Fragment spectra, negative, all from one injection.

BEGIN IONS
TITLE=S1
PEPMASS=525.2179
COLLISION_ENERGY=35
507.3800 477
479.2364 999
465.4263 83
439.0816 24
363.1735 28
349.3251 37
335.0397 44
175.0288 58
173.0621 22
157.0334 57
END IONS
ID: Best ion formula, uncertain: C22H37O14-. A better scan would help confirm this. Much of the strong signal is not assigned to this ion. tR 2019 s.

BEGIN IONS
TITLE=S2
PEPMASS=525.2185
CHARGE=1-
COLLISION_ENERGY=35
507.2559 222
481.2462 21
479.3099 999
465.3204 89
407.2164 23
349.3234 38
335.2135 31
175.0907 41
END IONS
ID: Best ion formula, uncertain: C22H37O14-. A better scan would help confirm this. Much of the strong signal is not assigned to this ion. tR 2022 s.

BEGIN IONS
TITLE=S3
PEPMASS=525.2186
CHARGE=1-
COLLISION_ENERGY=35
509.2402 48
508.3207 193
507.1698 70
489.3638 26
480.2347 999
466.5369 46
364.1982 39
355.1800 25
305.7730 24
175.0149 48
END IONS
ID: Best ion formula, uncertain: C22H37O14-. A better scan would help confirm this. Much of the strong signal is not assigned to this ion. tR 2026 s.

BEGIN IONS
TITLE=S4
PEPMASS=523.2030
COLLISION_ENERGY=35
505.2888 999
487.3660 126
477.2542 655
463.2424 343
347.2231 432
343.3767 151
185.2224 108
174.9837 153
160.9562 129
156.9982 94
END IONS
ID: Best ion formula, uncertain: C22H35O14-. A better scan would help confirm this. Much of the strong signal is not assigned to this ion. tR 2035 s.

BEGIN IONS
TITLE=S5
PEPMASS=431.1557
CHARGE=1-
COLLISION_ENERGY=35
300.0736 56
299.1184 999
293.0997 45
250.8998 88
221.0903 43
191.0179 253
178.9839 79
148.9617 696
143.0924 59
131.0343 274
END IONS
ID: Best ion formula, uncertain: C19H27O11-. Much of the strong signal is not assigned to this ion. tR 2046 s.

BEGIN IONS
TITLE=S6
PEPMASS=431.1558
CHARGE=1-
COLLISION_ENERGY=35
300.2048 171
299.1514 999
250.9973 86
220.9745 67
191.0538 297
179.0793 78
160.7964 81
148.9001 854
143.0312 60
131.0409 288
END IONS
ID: Best ion formula, uncertain: C19H27O11-. Much of the strong signal is not assigned to this ion. tR 2050 s.

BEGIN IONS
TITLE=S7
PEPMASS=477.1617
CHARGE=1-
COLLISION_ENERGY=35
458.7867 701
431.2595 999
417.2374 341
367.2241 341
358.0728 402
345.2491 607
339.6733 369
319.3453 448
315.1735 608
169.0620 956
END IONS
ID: Unassigned. tR 2053 s.

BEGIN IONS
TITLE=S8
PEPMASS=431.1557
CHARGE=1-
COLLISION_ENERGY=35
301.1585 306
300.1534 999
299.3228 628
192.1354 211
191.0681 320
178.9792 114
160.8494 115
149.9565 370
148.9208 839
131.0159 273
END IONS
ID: Best ion formula, uncertain: C19H27O11-. This ion alone may not settle the call. Much of the strong signal is not assigned to this ion. tR 2061 s.

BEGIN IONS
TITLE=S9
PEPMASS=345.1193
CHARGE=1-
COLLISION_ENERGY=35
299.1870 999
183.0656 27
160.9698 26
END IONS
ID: Best ion formula, uncertain: C15H21O9-. This ion alone may not settle the call. Much of the strong signal is not assigned to this ion. tR 2063 s.

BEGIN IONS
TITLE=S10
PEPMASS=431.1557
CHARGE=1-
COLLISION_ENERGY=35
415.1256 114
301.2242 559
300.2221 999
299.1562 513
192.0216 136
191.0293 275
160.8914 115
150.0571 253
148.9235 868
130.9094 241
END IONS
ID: Best ion formula, uncertain: C19H27O11-. This ion alone may not settle the call. Much of the strong signal is not assigned to this ion. tR 2064 s.

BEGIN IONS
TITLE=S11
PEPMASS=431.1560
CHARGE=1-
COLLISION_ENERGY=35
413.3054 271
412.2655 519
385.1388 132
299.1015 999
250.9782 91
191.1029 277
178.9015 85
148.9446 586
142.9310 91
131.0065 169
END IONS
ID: Best ion formula, uncertain: C19H27O11-. This ion alone may not settle the call. Much of the strong signal is not assigned to this ion. tR 2072 s.

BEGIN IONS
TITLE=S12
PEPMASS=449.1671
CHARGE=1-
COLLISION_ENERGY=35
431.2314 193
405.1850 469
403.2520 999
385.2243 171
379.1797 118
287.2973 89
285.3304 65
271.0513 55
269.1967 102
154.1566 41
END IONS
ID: Best ion formula, uncertain: C19H29O12-. A better scan would help confirm this. Much of the strong signal is not assigned to this ion. tR 2077 s.

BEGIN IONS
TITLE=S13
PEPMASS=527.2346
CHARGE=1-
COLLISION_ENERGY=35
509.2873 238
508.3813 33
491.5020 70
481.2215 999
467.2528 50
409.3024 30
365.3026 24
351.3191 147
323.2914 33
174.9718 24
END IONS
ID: Best ion formula, uncertain: C22H39O14-. tR 2077 s.

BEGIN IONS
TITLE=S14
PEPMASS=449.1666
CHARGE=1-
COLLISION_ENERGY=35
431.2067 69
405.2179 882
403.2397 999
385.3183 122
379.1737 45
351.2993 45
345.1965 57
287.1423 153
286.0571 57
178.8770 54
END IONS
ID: Best ion formula, uncertain: C19H29O12-. A better scan would help confirm this. Much of the strong signal is not assigned to this ion. tR 2079 s.

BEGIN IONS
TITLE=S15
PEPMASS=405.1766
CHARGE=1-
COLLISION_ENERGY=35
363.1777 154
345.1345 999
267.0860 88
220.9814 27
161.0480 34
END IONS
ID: Best ion formula, uncertain: C18H29O10-. A better scan would help confirm this. Much of the strong signal is not assigned to this ion. tR 2080 s.

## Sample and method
Listed for the study as a whole: Petroselinum crispum, blank sample
MS platform: LTQ-FT (Thermo Fisher Scientific)
Sample: organism: Petroselinum crispum; cultivar: Paramount; treatment: greenhouse grown, 34S labeled; tissue: shoot
Data set: LC-MS analysis of parsley
